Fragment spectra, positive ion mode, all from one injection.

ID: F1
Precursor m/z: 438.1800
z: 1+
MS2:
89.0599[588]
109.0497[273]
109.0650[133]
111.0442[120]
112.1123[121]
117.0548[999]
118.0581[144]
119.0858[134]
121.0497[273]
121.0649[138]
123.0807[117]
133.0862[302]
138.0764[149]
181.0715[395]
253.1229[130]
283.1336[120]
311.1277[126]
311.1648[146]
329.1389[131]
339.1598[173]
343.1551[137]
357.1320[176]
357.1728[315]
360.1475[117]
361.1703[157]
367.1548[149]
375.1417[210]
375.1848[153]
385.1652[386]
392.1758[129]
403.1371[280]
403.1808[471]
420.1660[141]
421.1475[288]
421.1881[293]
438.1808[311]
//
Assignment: By mass alone: 133.0862 C6H13O3+, 123.0807 C8H11O+, 121.0649 C8H9O+, 121.0497 C4H9O4+, 119.0858 C9H11+, 117.0548 C5H9O3+, 112.1123 C7H14N+, 111.0442 C6H7O2+, 109.0650 C7H9O+, 109.0497 C3H9O4+, 89.0599 C4H9O2+. Possible markers: 133.0862 (polyethylene glycol unit), 89.0599 (polyethylene glycol unit). RT 5.8 min.

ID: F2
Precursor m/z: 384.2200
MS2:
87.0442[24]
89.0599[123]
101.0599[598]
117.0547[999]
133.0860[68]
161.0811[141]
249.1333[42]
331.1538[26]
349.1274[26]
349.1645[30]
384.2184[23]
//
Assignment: By mass alone: 161.0811 C7H13O4+, 133.0860 C6H13O3+, 117.0547 C5H9O3+, 101.0599 C5H9O2+, 89.0599 C4H9O2+. Ranked ion formulas (unconfirmed): C20H34NO4S+ (68% of fragment height). RT 5.8 min.

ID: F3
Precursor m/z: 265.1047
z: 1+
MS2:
81.0701[74] C6H9+
93.0701[60] C7H9+
99.0808[63] C6H11O+
105.0701[69] C8H9+
107.0855[59] C8H11+
109.0650[76] C7H9O+
119.0858[66] C9H11+
121.0651[56] C8H9O+
131.0859[77] C10H11+
131.1068[150] C7H15O2+
133.1013[70] C10H13+
135.0806[58] C9H11O+
141.0911[85] C8H13O2+
142.0947[122]
145.1016[115] C11H13+
147.0806[58] C10H11O+
149.0962[75] C10H13O+
159.0808[97] C11H11O+
159.1171[94]
161.0964[67] C11H13O+
163.0756[83] C10H11O2+
173.0969[85] C12H13O+ loss of H5NaO4
173.1326[64]
177.0909[64] C11H13O2+ loss of CH5NaO3
187.0761[60] C12H11O2+ loss of H7NaO3
187.1117[109]
191.1069[81] C12H15O2+ loss of H3NaO3
201.1269[64]
205.0848[93]
205.1217[92]
219.1023[70]
219.1383[122]
229.1227[62]
247.0940[56] C12H16NaO4+ loss of H2O
247.1321[148]
265.1050[999] C12H18NaO5+ (precursor)
//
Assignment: Ion formula probably C12H18NaO5+. Estimated probability 0.54. RT 5.8 min.

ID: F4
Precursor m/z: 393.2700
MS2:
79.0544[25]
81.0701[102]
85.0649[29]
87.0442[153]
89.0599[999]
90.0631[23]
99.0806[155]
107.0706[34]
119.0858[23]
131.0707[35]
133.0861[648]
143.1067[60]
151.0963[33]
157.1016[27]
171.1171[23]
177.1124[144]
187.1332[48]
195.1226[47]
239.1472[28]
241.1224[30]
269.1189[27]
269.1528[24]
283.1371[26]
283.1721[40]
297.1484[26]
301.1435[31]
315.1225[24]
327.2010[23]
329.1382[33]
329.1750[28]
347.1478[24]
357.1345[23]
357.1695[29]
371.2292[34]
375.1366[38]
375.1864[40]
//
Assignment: By mass alone: 143.1067 C8H15O2+, 133.0861 C6H13O3+, 99.0806 C6H11O+, 89.0599 C4H9O2+, 87.0442 C4H7O2+, 81.0701 C6H9+. Possible markers: 133.0861 (polyethylene glycol unit), 89.0599 (polyethylene glycol unit). RT 5.8 min.

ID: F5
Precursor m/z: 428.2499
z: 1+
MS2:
83.0858[65] C6H11+
87.0442[163] C4H7O2+
89.0599[351] C4H9O2+
99.0442[67] C5H7O2+
103.0391[999] C4H7O3+
115.0755[531] C6H11O2+
117.0547[329] C5H9O3+
127.0754[108] C7H11O2+
131.0704[76] C6H11O3+
133.0861[226] C6H13O3+
147.0654[135] C6H11O4+
155.1069[374] C9H15O2+
177.1126[93] C8H17O4+
241.1237[73]
269.1176[79]
273.1127[68]
287.1278[101]
301.1435[91]
305.1385[68]
315.1224[105]
315.1592[76]
319.1541[85]
329.1381[98]
329.1756[82]
333.1333[134]
347.1492[183]
347.1863[71]
351.1441[94]
361.1283[114]
365.1595[153]
375.1440[159]
375.1818[98]
379.1392[102]
393.1537[277]
393.1937[94]
411.1635[150]
//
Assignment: C18H38NO10+; most likely C18H34O10 as [M+NH4]+. No structure assigned. Estimated probability 0.82. RT 5.9 min.

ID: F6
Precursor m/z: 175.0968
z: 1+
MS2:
83.0494[178] C5H7O+ loss of C3H8O3
97.0649[131] C6H9O+ loss of C2H6O3
111.0442[899] C6H7O2+ loss of C2H8O2
115.0755[999] C6H11O2+ from *CCCCC(=O)OC
129.0547[543] C6H9O3+ loss of C2H6O
143.0705[291] C7H11O3+ loss of CH4O
161.0811[246] C7H13O4+ loss of CH2
//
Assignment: Likely Dimethyl adipate, COC(=O)CCCCC(=O)OC (C8H14O4, [M+H]+). Class: Fatty Acyls. Estimated probability 0.75. RT 5.9 min.
Structure candidates for C8H14O4 [M+H]+, most likely first: Dimethyl adipate, COC(=O)CCCCC(=O)OC: 0.75; none of these: 0.25

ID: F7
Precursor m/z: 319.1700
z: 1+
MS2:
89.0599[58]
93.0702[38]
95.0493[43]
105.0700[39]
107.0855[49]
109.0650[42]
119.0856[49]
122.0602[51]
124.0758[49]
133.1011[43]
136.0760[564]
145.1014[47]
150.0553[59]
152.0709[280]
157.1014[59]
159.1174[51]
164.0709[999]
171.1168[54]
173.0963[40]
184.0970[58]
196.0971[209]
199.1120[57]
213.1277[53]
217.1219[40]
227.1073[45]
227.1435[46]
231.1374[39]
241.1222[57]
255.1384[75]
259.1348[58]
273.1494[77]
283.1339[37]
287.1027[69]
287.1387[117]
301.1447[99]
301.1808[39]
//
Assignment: By mass alone: 171.1168 C13H15+, 159.1174 C12H15+, 157.1014 C12H13+, 89.0599 C4H9O2+. RT 5.9 min.

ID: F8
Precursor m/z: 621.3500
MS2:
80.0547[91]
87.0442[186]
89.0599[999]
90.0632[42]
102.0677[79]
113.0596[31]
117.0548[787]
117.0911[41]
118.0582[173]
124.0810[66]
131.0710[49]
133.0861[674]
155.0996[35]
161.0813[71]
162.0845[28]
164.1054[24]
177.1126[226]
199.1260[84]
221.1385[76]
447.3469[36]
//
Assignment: By mass alone: 161.0813 C7H13O4+, 133.0861 C6H13O3+, 117.0548 C5H9O3+, 89.0599 C4H9O2+, 87.0442 C4H7O2+. Possible markers: 133.0861 (polyethylene glycol unit), 89.0599 (polyethylene glycol unit). RT 5.9 min.

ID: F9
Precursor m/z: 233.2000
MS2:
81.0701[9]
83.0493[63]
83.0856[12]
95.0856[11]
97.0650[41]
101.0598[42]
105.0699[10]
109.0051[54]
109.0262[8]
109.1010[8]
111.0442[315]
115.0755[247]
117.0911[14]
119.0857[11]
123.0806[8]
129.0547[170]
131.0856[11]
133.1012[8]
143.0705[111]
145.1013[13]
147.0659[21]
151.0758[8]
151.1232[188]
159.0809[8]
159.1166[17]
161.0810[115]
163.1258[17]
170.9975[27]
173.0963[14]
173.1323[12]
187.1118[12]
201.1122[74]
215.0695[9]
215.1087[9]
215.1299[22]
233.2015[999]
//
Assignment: By mass alone: 159.1166 C12H15+, 151.1232 C9H15N2+. RT 5.9 min.

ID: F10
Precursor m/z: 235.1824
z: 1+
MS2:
87.0360[24]
109.0050[27]
161.1092[471]
179.1198[63] C8H20O2P+ loss of C4H8
217.1720[999]
235.1825[779] C12H28O2P+ (precursor)
//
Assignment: C12H28O2P+; most likely C12H27O2P as [M+H]+. No structure assigned. Estimated probability 0.82. RT 5.9 min.

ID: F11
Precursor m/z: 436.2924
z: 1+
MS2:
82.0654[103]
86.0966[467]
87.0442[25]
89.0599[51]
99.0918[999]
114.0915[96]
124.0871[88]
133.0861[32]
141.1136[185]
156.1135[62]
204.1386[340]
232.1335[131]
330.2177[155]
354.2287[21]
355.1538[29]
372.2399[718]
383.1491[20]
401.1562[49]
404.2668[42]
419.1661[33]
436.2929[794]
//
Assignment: By mass alone: 156.1135 C7H14N3O+, 141.1136 C6H13N4+, 124.0871 C6H10N3+, 114.0915 C6H12NO+, 99.0918 C5H11N2+, 89.0599 C4H9O2+, 86.0966 C5H12N+, 82.0654 C5H8N+. Possible markers: 86.0966 (leucine or isoleucine immonium). Ranked ion formulas (unconfirmed): C22H38N5O4+ (90% of fragment height). RT 5.9 min.

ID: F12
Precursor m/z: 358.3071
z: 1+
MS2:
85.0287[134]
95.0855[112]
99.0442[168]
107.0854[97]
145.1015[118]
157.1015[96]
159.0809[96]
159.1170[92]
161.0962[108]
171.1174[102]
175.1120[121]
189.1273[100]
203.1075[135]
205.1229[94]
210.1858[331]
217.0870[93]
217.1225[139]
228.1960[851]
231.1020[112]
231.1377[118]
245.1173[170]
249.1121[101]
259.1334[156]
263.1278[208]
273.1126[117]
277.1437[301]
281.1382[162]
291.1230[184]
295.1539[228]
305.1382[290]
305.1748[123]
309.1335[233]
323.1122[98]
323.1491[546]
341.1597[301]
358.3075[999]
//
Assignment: By mass alone: 157.1015 C12H13+, 145.1015 C11H13+, 107.0854 C8H11+, 99.0442 C5H7O2+, 95.0855 C7H11+, 85.0287 C4H5O2+. RT 5.9 min.

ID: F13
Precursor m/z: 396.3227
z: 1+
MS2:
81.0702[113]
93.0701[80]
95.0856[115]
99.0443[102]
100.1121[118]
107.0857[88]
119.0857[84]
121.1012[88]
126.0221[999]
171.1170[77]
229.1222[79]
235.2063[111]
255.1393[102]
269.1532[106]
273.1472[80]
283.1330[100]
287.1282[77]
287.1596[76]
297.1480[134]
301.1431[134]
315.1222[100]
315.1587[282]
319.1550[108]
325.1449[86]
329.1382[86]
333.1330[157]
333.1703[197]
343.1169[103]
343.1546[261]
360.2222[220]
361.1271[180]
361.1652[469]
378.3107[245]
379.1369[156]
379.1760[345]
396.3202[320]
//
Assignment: Ion formula C22H42N3O3+; adduct and structure open. This scan alone may not settle the call. Some main peaks are unassigned, so the spectrum may be mixed. RT 6.0 min.

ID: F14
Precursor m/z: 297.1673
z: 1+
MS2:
81.0701[53] C6H9+
93.0699[57] C7H9+
95.0492[46] C6H7O+
95.0857[43] C7H11+
105.0698[68] C8H9+
107.0855[84] C8H11+
109.0649[55] C7H9O+
119.0855[66] C9H11+
121.0648[58] C8H9O+
121.1011[50] C9H13+
123.0806[53] C8H11O+
127.0754[54] C7H11O2+
131.0855[59] C10H11+
133.1013[57] C10H13+
135.0803[61] C9H11O+
145.1015[90] C11H13+
147.1169[57] C11H15+
149.0964[93] C10H13O+
159.0807[61] C11H11O+
159.1167[61] C12H15+
161.0960[62] C11H13O+
163.1119[63] C11H15O+
173.0963[77] C12H13O+
177.0912[92] C11H13O2+
187.1117[47] C13H15O+
191.1069[122] C12H15O2+
201.0909[65]
205.0855[57]
205.1219[80] C13H17O2+ loss of CH9NaO3
219.1014[86]
228.1960[68]
233.1171[101]
237.1084[44]
251.1255[46] C12H20NaO4+ loss of C2H6O
279.1214[72]
297.1658[999] C14H26NaO5+ (precursor)
//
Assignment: C14H26NaO5+; most likely C14H26O5 as [M+Na]+. No structure assigned. This ion alone may not settle the call. Estimated probability 0.82. RT 6.0 min.

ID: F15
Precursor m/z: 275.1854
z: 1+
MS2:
79.0545[323] C6H7+
81.0701[229] C6H9+
91.0543[186] C7H7+
93.0700[155] C7H9+
95.0857[424] C7H11+
97.0650[211] C6H9O+
99.0806[396] C6H11O+
105.0698[223] C8H9+
107.0858[180] C8H11+
109.0648[169] C7H9O+
109.1014[175] C8H13+
111.0441[140] C6H7O2+
113.0600[174] C6H9O2+
113.0962[198] C7H13O+
119.0858[307] C9H11+
123.0803[213] C8H11O+
125.0601[141] C7H9O2+
133.1014[224] C10H13+
137.0961[243] C9H13O+
145.1011[143] C11H13+
155.1069[285] C9H15O2+
157.1013[186] C12H13+
159.1171[200] C12H15+
161.1329[133] C12H17+
169.1015[135]
173.0959[133] C12H13O+
175.1484[324] C13H19+
187.1113[178] C13H15O+ loss of CH12O4
193.1590[999] C13H21O+ loss of CH6O4
201.1277[132]
215.1061[279]
215.1429[185]
221.1539[866] C14H21O2+ loss of 3 H2O
229.1219[244]
239.1644[473] C14H23O3+ loss of 2 H2O
257.1185[132]
//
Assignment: C14H27O5+; most likely C14H26O5 as [M+H]+. No structure assigned. Estimated probability 0.86. RT 6.0 min.

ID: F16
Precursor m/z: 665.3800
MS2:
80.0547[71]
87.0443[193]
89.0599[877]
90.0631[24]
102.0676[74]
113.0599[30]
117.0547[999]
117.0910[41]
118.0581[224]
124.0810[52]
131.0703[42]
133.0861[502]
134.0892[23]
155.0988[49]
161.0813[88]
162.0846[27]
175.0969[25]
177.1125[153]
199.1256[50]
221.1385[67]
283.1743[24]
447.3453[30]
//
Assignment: Tentatively COC(=O)COCCOCCOCCOCCOCCOCCOCCOCCOCCOCCOCCOCC(=O)OC or a related isomer (C28H54O16, [M+NH4]+). Class: Carboxylic acids and derivatives. The selected precursor is its M+1 isotope peak. Estimated probability 0.51. RT 6.0 min.

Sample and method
Source given for the study: environmental samples
MS platform: Q Exactive
Sample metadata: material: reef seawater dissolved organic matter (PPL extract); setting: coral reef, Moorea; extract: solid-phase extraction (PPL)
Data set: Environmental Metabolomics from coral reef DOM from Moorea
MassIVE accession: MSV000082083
